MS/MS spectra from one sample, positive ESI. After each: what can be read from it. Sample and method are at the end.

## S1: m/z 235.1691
57.071 17 C4H9+ (C11H14O2 lost)
69.071 2 C5H9+ (C10H14O2 lost)
81.070 2 C6H9+ (C9H14O2 lost)
83.086 2 C6H11+ (C9H12O2 lost)
95.086 2 C7H11+ (C8H12O2 lost)
109.102 2 C8H13+ (C7H10O2 lost)
121.101 1 C9H13+ (C6H10O2 lost)
154.967 1
172.977 2
179.106 23 C11H15O2+ (C4H8 lost)
180.110 3
217.194 1
233.153 2
235.169 100 C15H23O2+ precursor
Result: [M+H]+ of C15H22O2; a weak lead is 3,5-Ditert-butyl-4-hydroxybenzaldehyde, CC(C)(C)c1cc(C=O)cc(C(C)(C)C)c1O or something close to it. Confidence 0.54. tR 53.4 min.
Possible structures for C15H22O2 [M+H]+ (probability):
- 3,5-Ditert-butyl-4-hydroxybenzaldehyde, CC(C)(C)c1cc(C=O)cc(C(C)(C)C)c1O: 0.41
- 3,5-Di-tert-butylsalicylaldehyde, CC(C)(C)c1cc(C=O)c(O)c(C(C)(C)C)c1: 0.06
- not listed: 0.53

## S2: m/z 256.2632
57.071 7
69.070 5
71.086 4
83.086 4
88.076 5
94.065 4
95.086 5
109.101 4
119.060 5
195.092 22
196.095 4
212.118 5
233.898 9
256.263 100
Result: Ion C16H34NO+, likely [M+H]+ of C16H33NO; structure open. tR 53.4 min.

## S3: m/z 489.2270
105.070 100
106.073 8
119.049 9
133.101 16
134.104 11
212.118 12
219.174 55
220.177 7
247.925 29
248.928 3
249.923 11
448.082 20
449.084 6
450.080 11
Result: Low-mass fragments fit 133.101 C10H13+, 105.070 C8H9+. tR 53.4 min.

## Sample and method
Species: Nelumbo nucifera
Instrument: Q Exactive
Study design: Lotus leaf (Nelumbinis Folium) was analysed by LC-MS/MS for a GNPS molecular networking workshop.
This injection: material: leaf; method: Q Exactive
Project: Workshop molecular network
Repository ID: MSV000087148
